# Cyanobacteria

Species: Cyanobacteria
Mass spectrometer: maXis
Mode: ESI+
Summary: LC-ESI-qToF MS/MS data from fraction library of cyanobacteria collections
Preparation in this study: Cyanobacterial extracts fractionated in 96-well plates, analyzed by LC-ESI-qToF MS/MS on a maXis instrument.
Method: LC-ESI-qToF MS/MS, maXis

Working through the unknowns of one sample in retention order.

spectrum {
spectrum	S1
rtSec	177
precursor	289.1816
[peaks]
(289.1798 999) "precursor"
(287.1265 58)
(271.1693 108) "C18H23O2+ (H2O lost)"
(253.1593 21) "C18H21O+ (2 H2O lost)"
(247.1699 28) "C16H23O2+ (C2H2O lost)"
(234.1233 100)
(233.1184 240) "C14H17O3+ (C4H8 lost)"
(230.1587 20)
(229.1589 122) "C16H21O+ (C2H4O2 lost)"
(228.1476 21)
(213.1285 17) "C15H17O+ (C3H8O2 lost)"
(211.1471 32) "C16H19+ (C2H6O3 lost)"
(211.0936 29)
(210.1126 18)
(209.1138 70)
(197.1313 19) "C15H17+ (C3H8O3 lost)"
(189.1275 23) "C13H17O+ (C5H8O2 lost)"
(187.1128 37) "C13H15O+ (C5H10O2 lost)"
(186.1365 20)
(185.0952 21) "C13H13O+ (C5H12O2 lost)"
(181.1014 17)
(173.0937 19)
(161.0961 20) "C11H13O+ (C7H12O2 lost)"
(159.1156 31) "C12H15+ (C6H10O3 lost)"
(156.0948 17)
(155.0819 22)
(151.0742 21) "C9H11O2+ (C9H14O lost)"
(147.0790 18) "C10H11O+ (C8H14O2 lost)"
(145.0624 26)
(143.0845 17) "C11H11+ (C7H14O3 lost)"
(140.1394 17)
(137.0577 31)
(137.0079 19)
(123.0839 40)
(110.0686 18)
(107.0844 24) "C8H11+ (C10H14O3 lost)"
}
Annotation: Ion formula probably C18H25O3+. Estimated probability 0.54.

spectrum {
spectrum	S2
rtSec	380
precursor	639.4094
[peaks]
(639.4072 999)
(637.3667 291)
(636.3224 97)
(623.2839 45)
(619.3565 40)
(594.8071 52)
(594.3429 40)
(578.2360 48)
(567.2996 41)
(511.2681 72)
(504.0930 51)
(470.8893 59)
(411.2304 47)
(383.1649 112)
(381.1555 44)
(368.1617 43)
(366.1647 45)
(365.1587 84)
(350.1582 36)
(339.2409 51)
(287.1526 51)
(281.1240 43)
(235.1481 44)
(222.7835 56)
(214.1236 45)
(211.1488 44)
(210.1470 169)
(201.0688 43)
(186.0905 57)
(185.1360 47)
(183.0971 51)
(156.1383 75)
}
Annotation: Ion formula probably C33H60NaO10+. Another ion of the same compound would help confirm this.

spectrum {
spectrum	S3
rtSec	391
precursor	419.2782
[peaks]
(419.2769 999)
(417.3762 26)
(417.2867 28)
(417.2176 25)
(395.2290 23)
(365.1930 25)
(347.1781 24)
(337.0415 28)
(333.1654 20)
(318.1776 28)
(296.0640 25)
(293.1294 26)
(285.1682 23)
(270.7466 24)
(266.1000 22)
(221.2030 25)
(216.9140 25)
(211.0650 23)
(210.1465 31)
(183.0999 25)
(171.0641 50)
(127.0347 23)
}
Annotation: The ion is C23H40NaO5+. Another ion of the same compound would help confirm this.

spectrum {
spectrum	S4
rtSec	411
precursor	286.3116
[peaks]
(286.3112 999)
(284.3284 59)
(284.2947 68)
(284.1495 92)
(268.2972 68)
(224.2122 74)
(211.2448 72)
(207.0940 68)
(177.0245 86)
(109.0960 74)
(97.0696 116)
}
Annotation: Ion formula probably C18H40NO+. This scan alone may not settle the call.

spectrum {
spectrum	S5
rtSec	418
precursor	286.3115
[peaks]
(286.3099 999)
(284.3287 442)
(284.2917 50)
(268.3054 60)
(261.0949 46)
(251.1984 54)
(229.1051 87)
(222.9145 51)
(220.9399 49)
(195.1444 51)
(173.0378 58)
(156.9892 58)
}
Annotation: The ion is C18H40NO+. This scan alone may not settle the call.

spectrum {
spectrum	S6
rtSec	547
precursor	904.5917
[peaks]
(904.5826 893) "precursor"
(900.5923 46)
(847.3771 40)
(809.2474 46)
(743.7460 39)
(702.8690 47)
(646.4043 71) "C33H61NO9P+"
(634.8871 46)
(634.3834 53)
(633.3884 280)
(632.3867 547) "C32H59NO9P+"
(620.3771 124)
(619.3731 400)
(618.3701 999) "C31H57NO9P+"
(564.3691 42)
(536.3839 39)
(528.8601 50)
(498.9761 42)
(498.9022 50)
(494.5623 40)
(492.2766 51)
(491.2740 63)
(451.1895 50)
(430.9062 65)
(395.2526 93)
(392.2037 53)
(360.1971 45)
(353.2392 39)
(262.1440 40)
(260.1210 66)
(250.1416 77) "C14H20NO3+"
(246.1140 69) "C14H16NO3+"
(236.0837 40)
(226.9524 102)
(210.1455 68)
(156.1339 49)
}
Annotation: Ion formula probably C47H87NO13P+. Estimated probability 0.57.

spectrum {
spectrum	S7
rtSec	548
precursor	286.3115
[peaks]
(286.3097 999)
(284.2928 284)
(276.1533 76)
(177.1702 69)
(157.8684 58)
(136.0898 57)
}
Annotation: The ion is C18H40NO+. This scan alone may not settle the call.

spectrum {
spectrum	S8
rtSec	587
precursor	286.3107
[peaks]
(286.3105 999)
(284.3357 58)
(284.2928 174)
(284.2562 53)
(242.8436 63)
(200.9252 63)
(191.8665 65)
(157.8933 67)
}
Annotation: Ion formula probably C18H40NO+. This scan alone may not settle the call.

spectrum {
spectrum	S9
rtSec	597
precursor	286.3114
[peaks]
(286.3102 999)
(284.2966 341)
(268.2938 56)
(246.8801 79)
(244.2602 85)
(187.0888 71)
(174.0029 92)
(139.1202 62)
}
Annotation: The ion is C18H40NO+. This scan alone may not settle the call.

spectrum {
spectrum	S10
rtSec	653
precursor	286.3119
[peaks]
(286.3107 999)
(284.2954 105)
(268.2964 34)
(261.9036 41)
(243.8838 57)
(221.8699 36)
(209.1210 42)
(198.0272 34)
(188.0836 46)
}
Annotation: The ion is C18H40NO+. This scan alone may not settle the call.

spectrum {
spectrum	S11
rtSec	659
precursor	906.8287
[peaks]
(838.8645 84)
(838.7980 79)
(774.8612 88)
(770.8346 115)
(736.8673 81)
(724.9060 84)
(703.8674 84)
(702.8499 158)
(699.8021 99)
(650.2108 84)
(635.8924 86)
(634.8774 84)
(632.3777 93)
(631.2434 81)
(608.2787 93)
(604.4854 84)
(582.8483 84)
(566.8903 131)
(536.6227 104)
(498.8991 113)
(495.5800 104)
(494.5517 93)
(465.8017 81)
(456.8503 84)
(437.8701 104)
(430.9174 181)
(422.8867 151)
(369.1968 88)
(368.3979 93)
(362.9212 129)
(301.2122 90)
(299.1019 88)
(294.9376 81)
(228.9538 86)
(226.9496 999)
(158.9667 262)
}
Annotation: Probably not a sample metabolite as such: salt cluster ion, C13H13O26Na14+. This scan alone may not settle the call. Estimated probability 0.88.

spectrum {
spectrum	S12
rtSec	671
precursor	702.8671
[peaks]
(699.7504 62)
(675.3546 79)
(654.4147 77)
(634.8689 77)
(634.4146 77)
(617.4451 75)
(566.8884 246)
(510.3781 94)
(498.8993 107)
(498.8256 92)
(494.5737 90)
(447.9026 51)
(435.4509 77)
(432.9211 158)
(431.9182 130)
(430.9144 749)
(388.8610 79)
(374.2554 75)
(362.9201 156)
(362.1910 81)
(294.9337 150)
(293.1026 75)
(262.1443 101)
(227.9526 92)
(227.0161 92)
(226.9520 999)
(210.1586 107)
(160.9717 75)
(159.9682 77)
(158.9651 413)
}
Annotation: Probably not a sample metabolite as such: salt cluster ion, C10H6O16F6Na9+. Estimated probability 0.91.

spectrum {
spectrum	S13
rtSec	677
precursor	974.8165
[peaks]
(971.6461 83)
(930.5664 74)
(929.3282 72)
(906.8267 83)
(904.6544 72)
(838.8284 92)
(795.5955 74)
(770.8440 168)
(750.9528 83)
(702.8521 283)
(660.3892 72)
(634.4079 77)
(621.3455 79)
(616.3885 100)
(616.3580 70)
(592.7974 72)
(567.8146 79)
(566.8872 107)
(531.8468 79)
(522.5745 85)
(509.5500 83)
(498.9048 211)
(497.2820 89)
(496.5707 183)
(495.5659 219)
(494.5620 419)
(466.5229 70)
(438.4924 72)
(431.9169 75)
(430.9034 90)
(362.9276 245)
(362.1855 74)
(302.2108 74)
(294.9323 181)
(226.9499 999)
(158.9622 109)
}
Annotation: Ion formula probably C63H108NO6+. Some main peaks are unassigned, so the spectrum may be mixed.

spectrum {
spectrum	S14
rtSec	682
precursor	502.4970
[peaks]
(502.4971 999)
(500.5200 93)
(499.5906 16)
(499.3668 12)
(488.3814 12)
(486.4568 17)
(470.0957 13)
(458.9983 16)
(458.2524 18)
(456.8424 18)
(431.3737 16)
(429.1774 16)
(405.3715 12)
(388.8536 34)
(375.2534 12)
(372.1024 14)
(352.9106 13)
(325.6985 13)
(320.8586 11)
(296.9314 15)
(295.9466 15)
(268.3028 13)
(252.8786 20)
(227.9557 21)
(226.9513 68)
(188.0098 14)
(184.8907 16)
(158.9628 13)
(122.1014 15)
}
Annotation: Ion formula probably C32H65NNaO+. Another ion of the same compound would help confirm this.

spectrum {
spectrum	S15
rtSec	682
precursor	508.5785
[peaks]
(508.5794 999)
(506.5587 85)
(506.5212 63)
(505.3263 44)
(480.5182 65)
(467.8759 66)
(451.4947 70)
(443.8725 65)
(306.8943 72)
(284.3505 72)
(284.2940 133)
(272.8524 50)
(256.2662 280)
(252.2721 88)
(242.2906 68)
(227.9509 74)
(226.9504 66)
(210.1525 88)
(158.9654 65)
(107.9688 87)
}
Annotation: Ion formula probably C35H74N+. This scan alone may not settle the call.

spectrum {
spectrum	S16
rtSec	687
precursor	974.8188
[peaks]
(974.8062 52) "precursor"
(934.6870 33)
(926.8419 33)
(908.3572 35)
(906.8301 44)
(902.8111 35)
(872.7989 33)
(840.8870 37)
(839.8543 34)
(838.9821 37)
(838.8481 89)
(799.8445 35)
(781.1712 35)
(770.8588 40)
(719.8475 33)
(702.8547 42)
(651.8743 38)
(634.8703 59)
(590.3370 36)
(566.8821 63)
(499.9116 34)
(498.9056 35)
(498.4664 43) "C34H60NO+"
(496.5714 48)
(495.8260 33)
(495.5677 387)
(494.5658 999) "C34H72N+"
(472.9141 33)
(452.5193 34)
(430.9133 232)
(363.9323 54)
(362.9251 139)
(335.1631 37)
(273.9893 35)
(226.9520 93)
(158.9660 91)
}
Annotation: Ion formula probably C63H108NO6+. Estimated probability 0.78.
